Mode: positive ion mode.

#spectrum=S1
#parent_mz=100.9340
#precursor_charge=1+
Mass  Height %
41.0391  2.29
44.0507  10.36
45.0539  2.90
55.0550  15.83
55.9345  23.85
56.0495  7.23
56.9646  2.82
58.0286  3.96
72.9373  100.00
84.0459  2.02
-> No annotation.

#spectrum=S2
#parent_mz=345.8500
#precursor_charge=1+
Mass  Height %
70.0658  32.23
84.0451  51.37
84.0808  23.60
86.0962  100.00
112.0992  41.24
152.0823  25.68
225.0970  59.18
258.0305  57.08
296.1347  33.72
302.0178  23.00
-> Fragments with one fitting formula: 86.0962 C5H12N+, 84.0808 C5H10N+, 84.0451 C4H6NO+, 70.0658 C4H8N+. Possible markers: 86.0962 (leucine or isoleucine immonium), 84.0808 (lysine or pipecolate immonium), 84.0451 (glutamate or glutamine fragment).

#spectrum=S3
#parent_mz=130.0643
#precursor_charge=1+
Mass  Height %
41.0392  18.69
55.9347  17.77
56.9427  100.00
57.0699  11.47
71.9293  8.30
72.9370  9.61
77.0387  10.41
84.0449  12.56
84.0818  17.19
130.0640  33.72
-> Fragments with one fitting formula: 77.0387 C6H5+, 57.0699 C4H9+, 41.0392 C3H5+.

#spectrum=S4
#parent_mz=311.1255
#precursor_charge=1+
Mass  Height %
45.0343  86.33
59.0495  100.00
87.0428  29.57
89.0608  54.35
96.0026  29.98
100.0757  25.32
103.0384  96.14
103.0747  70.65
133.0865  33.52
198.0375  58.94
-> Fragments with one fitting formula: 133.0865 C6H13O3+, 103.0384 C4H7O3+, 100.0757 C5H10NO+, 59.0495 C3H7O+. Possible markers: 133.0865 (polyethylene glycol unit).

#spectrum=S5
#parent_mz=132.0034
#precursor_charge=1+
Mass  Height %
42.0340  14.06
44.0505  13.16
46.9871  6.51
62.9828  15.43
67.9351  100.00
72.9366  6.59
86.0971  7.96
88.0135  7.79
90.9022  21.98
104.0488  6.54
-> Likely inorganic or metal-containing ion.

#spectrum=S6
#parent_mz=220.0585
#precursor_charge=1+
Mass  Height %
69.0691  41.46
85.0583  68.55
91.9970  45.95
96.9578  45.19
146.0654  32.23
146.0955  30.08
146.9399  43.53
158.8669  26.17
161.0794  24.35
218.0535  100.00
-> Fragments with one fitting formula: 69.0691 C5H9+.

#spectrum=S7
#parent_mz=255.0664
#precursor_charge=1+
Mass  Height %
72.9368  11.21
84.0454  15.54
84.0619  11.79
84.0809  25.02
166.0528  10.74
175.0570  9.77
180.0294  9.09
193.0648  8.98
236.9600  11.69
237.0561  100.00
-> Neutral losses: H2O to 237.0561. Fragments with one fitting formula: 84.0809 C5H10N+. Possible markers: 84.0809 (lysine or pipecolate immonium).

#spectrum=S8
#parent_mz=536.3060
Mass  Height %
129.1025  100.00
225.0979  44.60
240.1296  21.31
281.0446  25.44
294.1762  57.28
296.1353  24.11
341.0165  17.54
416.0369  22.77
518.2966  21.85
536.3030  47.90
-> Neutral losses: H2O to 518.2966. Fragments with one fitting formula: 129.1025 C6H13N2O+. Tentative formulas, best first: C26H42N5O7+ 0.10.

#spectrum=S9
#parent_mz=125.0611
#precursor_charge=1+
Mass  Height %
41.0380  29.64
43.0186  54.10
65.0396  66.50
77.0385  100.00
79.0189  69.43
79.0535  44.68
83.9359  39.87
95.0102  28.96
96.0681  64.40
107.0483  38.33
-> Neutral losses: C2H6O to 79.0189, C2H4O2 to 65.0396. Fragments with one fitting formula: 77.0385 C6H5+, 43.0186 C2H3O+, 41.0380 C3H5+.

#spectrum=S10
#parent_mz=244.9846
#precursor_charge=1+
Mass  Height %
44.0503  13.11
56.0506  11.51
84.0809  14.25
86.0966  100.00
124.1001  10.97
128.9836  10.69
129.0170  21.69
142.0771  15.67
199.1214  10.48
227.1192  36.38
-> Not annotated.

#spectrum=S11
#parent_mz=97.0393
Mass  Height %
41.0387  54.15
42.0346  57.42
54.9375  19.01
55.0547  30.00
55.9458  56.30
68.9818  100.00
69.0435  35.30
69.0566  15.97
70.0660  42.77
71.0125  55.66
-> The ion is C4H5N2O+. A better scan would help confirm this. Some main peaks are unassigned, so the spectrum may be mixed.

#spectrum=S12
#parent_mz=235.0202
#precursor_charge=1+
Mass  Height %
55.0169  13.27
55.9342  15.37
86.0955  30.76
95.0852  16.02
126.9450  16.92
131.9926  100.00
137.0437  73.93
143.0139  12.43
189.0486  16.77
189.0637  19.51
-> Neutral losses: H3PO4 to 137.0437. Fragments with one fitting formula: 55.0169 C3H3O+.

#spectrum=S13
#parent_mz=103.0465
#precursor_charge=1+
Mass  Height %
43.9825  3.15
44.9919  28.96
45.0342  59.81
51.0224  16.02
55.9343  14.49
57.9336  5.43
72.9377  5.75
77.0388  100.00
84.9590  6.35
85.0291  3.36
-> Not annotated.

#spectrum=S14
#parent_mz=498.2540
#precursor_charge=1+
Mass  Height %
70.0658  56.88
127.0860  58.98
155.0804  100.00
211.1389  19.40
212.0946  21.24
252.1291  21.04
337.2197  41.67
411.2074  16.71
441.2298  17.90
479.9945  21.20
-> Fragments with one fitting formula: 70.0658 C4H8N+. Possible markers: 70.0658 (proline immonium).

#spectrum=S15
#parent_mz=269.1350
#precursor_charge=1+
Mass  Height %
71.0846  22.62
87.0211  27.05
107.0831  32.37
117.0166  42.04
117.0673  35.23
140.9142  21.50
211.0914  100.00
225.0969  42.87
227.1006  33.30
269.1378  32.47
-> Neutral losses: C6H10O5 to 107.0831. Fragments with one fitting formula: 71.0846 C5H11+.

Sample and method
Organism: Homo sapiens
Acquired on: 6545 Q-TOF LC/MS
Study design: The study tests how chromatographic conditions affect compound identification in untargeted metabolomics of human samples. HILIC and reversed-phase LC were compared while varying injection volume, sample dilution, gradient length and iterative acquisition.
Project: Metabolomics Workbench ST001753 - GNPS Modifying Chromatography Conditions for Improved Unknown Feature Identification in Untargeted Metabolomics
Tags: GNPS
MassIVE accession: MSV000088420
